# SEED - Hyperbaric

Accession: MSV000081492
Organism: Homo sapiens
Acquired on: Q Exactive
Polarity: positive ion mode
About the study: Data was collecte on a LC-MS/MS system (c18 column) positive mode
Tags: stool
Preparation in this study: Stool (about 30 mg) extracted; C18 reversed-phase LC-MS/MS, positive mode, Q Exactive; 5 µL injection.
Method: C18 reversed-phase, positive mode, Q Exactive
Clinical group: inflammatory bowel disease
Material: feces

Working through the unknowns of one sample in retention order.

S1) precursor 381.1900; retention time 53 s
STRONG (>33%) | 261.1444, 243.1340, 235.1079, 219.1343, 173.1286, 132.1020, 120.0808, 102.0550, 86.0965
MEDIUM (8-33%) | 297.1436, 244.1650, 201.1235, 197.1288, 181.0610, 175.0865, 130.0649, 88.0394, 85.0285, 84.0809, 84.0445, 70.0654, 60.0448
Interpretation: Low-mass fragments fit 173.1286 C8H17N2O2+, 132.1020 C6H14NO2+, 120.0808 C8H10N+, 102.0550 C4H8NO2+, 86.0965 C5H12N+, 84.0445 C4H6NO+, 70.0654 C4H8N+, 60.0448 C2H6NO+.

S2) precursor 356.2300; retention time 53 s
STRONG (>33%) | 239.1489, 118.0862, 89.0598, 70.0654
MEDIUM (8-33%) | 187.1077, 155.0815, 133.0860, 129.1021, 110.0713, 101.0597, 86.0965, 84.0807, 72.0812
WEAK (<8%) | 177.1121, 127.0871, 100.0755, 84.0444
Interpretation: Low-mass fragments fit 155.0815 C7H11N2O2+, 133.0860 C6H13O3+, 118.0862 C5H12NO2+, 101.0597 C5H9O2+, 89.0598 C4H9O2+, 86.0965 C5H12N+, 72.0812 C4H10N+, 70.0654 C4H8N+.

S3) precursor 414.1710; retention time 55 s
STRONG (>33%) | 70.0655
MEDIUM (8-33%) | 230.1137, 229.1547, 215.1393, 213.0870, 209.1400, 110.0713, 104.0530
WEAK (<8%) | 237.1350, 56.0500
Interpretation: Low-mass fragments fit 110.0713 C5H8N3+, 70.0655 C4H8N+, 56.0500 C3H6N+.
